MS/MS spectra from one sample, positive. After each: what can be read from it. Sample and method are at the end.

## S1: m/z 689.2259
85.0291 : 64 (C4H5O2+)
97.0286 : 56 (C5H5O2+)
103.0410 : 37
121.0289 : 87 (C7H5O2+)
126.0544 : 97 (C6H8NO2+)
126.0788 : 140
128.0444 : 80
131.0359 : 77
138.0536 : 95
141.0132 : 47
159.0290 : 55 (C6H7O5+)
167.0345 : 79 (C8H7O4+)
168.0648 : 57 (C8H10NO3+)
172.0717 : 696
186.0769 : 38
189.0914 : 35
201.1215 : 68
204.0860 : 144 (C8H14NO5+)
217.1215 : 47 (C14H17O2+)
219.1363 : 44 (C14H19O2+)
256.0812 : 83 (C11H14NO6+)
274.0932 : 207 (C11H16NO7+)
300.1136 : 51
348.1035 : 999
349.1055 : 142
350.1111 : 52
366.1456 : 63
435.2051 : 67 (C16H35O13+)
Annotation: C25H41N2O20+; most likely C25H40N2O20 as [M+H]+. No structure assigned. Class: Organooxygen compounds. This scan alone may not settle the call. Estimated probability 0.73. Eluted at 0.9 min.

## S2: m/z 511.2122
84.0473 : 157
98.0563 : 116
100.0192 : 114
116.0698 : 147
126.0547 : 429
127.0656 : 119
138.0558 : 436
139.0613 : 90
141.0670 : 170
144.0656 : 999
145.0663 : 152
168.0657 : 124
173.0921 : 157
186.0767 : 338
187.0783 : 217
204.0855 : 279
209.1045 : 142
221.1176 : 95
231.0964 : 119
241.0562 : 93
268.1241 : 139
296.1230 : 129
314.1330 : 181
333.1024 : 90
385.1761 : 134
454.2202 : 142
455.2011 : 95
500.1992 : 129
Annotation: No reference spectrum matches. No formula scored well. Low-mass fragments fit 168.0657 C8H10NO3+, 144.0656 C6H10NO3+, 116.0698 C5H10NO2+. Eluted at 1.0 min.

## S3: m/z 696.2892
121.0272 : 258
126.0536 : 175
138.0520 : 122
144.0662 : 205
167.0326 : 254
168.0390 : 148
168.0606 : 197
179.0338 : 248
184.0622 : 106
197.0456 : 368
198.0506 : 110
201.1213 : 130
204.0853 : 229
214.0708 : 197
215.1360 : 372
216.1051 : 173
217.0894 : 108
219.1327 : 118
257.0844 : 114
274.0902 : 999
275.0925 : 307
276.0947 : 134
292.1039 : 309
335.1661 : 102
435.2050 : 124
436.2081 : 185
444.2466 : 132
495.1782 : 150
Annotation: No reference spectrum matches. No formula scored well. Low-mass fragments fit 168.0390 C6H6N3O3+, 144.0662 C6H10NO3+. Eluted at 1.0 min.

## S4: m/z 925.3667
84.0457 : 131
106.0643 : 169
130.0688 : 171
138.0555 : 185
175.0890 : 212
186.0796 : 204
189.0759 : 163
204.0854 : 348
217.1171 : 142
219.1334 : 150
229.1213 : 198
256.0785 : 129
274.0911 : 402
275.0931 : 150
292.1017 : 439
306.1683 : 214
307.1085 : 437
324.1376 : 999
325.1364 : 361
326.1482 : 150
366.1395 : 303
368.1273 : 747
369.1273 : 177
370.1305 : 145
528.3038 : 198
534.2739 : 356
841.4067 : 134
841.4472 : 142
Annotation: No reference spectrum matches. No formula scored well. Low-mass fragments fit 138.0555 C7H8NO2+, 106.0643 C7H8N+. Eluted at 1.5 min.

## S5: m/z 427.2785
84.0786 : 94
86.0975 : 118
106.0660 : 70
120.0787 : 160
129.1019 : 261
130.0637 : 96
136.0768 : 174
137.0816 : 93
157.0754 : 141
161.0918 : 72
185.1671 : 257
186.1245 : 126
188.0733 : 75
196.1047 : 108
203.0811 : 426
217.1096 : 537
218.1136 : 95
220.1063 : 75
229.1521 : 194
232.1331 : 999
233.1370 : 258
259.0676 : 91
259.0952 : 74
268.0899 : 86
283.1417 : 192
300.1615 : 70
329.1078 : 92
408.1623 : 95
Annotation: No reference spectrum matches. Ranked ion formulas (unconfirmed): C22H39N2O6+ (67% of fragment height). Low-mass fragments fit 161.0918 C6H13N2O3+, 157.0754 C10H9N2+. Eluted at 2.0 min.

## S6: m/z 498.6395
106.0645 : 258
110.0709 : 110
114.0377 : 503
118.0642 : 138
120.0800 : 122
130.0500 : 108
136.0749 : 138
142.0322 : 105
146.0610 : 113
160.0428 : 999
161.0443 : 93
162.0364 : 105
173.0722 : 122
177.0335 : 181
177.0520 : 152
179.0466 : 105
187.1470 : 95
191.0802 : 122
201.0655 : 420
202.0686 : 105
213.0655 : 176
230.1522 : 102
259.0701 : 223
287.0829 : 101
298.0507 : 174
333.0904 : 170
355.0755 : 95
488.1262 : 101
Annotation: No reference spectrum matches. No formula scored well. Low-mass fragments fit 130.0500 C5H8NO3+, 120.0800 C8H10N+, 118.0642 C8H8N+, 110.0709 C5H8N3+, 106.0645 C7H8N+. Eluted at 2.0 min.

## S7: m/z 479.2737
109.1026 : 199
123.0547 : 690 (C6H7N2O+)
124.0373 : 141
129.0727 : 146
146.0601 : 323 (C9H8NO+)
148.0762 : 225 (C9H10NO+)
149.0953 : 146 (C10H13O+)
149.1283 : 199 (C6H17N2O2+)
158.0577 : 150
160.0482 : 141
160.0756 : 347 (C10H10NO+)
165.0894 : 252
174.0928 : 219
255.0966 : 568 (C11H15N2O5+)
278.1003 : 144 (C14H16NO5+)
284.2025 : 232
285.1980 : 150
286.2159 : 738 (C19H28NO+ (loss of C6H11NO6))
287.2175 : 391
301.2172 : 153 (C20H29O2+ (loss of C5H10N2O5))
330.2053 : 953 (C20H28NO3+ (loss of C5H11NO4))
331.2084 : 292
335.2350 : 161 (C24H31O+ (loss of CH8N2O6))
347.2308 : 170 (C20H31N2O3+ (loss of C5H8O4))
416.2403 : 159 (C24H34NO5+ (loss of CH5NO2))
418.2585 : 999 (C24H36NO5+ (loss of CH3NO2))
419.2619 : 208
462.2451 : 312 (C25H36NO7+ (loss of NH3))
Annotation: Best ion formula, uncertain: C25H39N2O7+. Estimated probability 0.51. Eluted at 2.5 min.

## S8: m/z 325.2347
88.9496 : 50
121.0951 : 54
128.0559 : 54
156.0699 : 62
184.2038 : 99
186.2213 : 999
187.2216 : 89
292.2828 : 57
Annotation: Best ion formula, uncertain: C19H33O4+. This scan alone may not settle the call. Some main peaks are unassigned, so the spectrum may be mixed. Eluted at 4.5 min.

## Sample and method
Organism or sample type: Mus musculus
Acquired on: impact
Material: feces
Genotype: ApoE knockout
Study: ApoE-Knockout Mice Hypoxia Antibiotics
Repository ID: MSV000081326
